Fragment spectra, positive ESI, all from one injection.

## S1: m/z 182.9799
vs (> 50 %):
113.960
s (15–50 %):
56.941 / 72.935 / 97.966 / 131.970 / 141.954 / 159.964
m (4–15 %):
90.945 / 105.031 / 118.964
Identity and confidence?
Reads as inorganic or metal-containing ion. tR 400 s.

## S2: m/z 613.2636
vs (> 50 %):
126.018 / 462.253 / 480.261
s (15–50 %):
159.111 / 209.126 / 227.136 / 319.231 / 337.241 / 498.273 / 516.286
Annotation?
Fragments with one fitting formula: 126.018 C5H4NO3+. Formula: undetermined. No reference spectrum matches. tR 402 s.

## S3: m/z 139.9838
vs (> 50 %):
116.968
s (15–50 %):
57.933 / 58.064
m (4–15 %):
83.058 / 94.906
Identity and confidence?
Reads as inorganic or metal-containing ion. tR 403 s.

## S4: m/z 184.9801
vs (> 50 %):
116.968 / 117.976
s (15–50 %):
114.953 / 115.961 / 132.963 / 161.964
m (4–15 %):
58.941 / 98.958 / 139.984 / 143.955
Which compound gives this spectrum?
Reads as inorganic or metal-containing ion. tR 403 s.

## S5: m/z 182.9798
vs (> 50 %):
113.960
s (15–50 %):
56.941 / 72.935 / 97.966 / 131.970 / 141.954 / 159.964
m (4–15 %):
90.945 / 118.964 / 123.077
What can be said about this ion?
Reads as inorganic or metal-containing ion. tR 404 s.

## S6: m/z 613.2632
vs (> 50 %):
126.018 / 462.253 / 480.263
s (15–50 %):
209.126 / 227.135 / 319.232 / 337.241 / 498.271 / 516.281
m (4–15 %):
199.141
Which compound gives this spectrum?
Fragments with one fitting formula: 126.018 C5H4NO3+. Formula: undetermined. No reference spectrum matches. tR 406 s.

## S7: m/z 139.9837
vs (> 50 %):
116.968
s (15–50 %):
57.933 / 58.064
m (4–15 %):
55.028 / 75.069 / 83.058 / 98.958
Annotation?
Reads as inorganic or metal-containing ion. This scan alone may not settle the call. tR 406 s.

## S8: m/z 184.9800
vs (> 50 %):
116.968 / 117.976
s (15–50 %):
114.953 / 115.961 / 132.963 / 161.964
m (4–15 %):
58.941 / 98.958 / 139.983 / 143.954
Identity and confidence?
Reads as inorganic or metal-containing ion. tR 407 s.

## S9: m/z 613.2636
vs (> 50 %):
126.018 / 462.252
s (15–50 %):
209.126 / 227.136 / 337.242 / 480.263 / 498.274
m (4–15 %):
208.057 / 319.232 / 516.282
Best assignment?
Fragments with one fitting formula: 126.018 C5H4NO3+. Formula: undetermined. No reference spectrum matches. tR 409 s.

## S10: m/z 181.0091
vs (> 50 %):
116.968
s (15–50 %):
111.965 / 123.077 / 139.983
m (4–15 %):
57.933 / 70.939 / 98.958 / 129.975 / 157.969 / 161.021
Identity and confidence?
Reads as inorganic or metal-containing ion. tR 409 s.

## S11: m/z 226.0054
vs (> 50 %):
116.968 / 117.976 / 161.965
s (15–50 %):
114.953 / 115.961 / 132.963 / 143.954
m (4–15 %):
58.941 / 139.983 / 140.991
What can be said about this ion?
Reads as inorganic or metal-containing ion. tR 410 s.

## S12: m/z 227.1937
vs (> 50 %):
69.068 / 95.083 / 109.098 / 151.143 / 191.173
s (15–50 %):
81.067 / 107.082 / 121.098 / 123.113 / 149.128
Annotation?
Precursor loses 2 H2O to 191.173. Formula: undetermined. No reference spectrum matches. tR 410 s.

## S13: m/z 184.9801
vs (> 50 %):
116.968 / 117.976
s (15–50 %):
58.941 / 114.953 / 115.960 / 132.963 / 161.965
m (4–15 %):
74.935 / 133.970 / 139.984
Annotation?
Reads as inorganic or metal-containing ion. tR 411 s.

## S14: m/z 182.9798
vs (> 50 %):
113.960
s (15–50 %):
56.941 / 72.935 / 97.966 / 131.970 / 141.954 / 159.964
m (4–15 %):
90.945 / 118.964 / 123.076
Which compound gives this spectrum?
Reads as inorganic or metal-containing ion. tR 412 s.

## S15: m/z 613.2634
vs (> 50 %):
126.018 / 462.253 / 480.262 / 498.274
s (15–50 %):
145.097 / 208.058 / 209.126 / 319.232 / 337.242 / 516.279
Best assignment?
Fragments with one fitting formula: 145.097 C6H13N2O2+, 126.018 C5H4NO3+. Formula: undetermined. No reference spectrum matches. tR 413 s.

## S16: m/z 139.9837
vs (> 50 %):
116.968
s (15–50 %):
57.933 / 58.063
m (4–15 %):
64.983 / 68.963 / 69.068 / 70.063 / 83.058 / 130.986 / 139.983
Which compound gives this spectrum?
Reads as inorganic or metal-containing ion. This scan alone may not settle the call. tR 413 s.

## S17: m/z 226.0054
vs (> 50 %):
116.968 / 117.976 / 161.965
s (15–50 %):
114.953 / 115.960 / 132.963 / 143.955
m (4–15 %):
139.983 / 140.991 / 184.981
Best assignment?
Reads as inorganic or metal-containing ion. tR 413 s.

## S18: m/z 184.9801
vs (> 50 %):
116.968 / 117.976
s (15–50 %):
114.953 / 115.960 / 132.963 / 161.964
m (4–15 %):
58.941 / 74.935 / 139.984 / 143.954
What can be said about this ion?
Reads as inorganic or metal-containing ion. tR 415 s.

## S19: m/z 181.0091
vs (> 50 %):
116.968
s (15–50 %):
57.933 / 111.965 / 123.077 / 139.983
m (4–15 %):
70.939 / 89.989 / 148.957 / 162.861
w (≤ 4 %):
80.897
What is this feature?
Reads as inorganic or metal-containing ion. tR 415 s.

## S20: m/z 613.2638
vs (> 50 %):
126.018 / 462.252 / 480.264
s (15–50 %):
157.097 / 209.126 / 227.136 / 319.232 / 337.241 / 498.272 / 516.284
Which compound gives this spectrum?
Fragments with one fitting formula: 126.018 C5H4NO3+. Formula: undetermined. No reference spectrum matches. tR 416 s.

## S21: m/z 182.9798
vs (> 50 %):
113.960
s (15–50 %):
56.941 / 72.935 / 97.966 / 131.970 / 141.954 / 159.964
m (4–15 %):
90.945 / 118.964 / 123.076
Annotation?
Reads as inorganic or metal-containing ion. tR 416 s.

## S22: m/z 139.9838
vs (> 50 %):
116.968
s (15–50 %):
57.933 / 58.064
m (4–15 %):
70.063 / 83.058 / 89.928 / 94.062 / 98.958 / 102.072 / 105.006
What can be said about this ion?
Reads as inorganic or metal-containing ion. This scan alone may not settle the call. tR 416 s.

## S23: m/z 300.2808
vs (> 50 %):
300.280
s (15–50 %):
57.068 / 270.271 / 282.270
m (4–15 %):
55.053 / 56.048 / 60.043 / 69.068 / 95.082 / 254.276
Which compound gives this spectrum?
Precursor loses H2O to 282.270, CH2O to 270.271, CH2O2 to 254.276. Formula: undetermined. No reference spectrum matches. tR 417 s.

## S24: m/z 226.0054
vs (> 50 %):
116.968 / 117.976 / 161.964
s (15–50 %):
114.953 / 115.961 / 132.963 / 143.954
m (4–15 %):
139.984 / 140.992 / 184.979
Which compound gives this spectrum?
Reads as inorganic or metal-containing ion. tR 417 s.

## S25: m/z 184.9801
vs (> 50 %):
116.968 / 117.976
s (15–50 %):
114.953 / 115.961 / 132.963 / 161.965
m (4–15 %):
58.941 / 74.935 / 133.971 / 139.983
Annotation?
Reads as inorganic or metal-containing ion. tR 418 s.

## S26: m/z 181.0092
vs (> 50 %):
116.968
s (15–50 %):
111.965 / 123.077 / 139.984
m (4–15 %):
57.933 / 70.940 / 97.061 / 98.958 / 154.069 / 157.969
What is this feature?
Reads as inorganic or metal-containing ion. tR 419 s.

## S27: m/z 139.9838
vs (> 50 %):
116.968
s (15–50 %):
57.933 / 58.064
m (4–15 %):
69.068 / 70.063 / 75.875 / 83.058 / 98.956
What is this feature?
Reads as inorganic or metal-containing ion. This scan alone may not settle the call. tR 420 s.

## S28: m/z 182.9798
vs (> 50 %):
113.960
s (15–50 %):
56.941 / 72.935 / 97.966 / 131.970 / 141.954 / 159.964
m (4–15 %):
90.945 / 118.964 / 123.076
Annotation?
Reads as inorganic or metal-containing ion. tR 420 s.

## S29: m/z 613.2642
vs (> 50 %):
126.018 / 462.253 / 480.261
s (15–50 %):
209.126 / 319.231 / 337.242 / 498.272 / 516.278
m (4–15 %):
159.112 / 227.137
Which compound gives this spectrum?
Fragments with one fitting formula: 126.018 C5H4NO3+. Formula: undetermined. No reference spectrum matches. tR 420 s.

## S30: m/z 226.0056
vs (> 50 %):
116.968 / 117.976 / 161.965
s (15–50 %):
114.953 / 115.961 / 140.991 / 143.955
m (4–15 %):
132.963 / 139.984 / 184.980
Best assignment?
Reads as inorganic or metal-containing ion. tR 420 s.

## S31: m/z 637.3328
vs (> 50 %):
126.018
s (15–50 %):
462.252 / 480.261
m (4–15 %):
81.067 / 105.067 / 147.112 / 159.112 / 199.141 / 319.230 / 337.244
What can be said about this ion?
Fragments with one fitting formula: 147.112 C6H15N2O2+, 126.018 C5H4NO3+. Formula: undetermined. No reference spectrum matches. tR 421 s.

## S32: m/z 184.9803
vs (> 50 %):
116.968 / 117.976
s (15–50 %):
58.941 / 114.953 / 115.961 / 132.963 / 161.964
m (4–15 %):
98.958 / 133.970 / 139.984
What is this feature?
Reads as inorganic or metal-containing ion. tR 421 s.

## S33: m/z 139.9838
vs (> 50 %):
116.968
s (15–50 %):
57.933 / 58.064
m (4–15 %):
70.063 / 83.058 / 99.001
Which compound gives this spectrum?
Reads as inorganic or metal-containing ion. This scan alone may not settle the call. tR 423 s.

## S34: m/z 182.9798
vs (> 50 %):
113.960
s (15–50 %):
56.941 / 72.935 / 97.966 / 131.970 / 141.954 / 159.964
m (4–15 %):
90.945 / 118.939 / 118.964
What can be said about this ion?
Reads as inorganic or metal-containing ion. tR 423 s.

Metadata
Organism or sample type: Mus musculus
Mass spectrometer: Q Exactive
Project: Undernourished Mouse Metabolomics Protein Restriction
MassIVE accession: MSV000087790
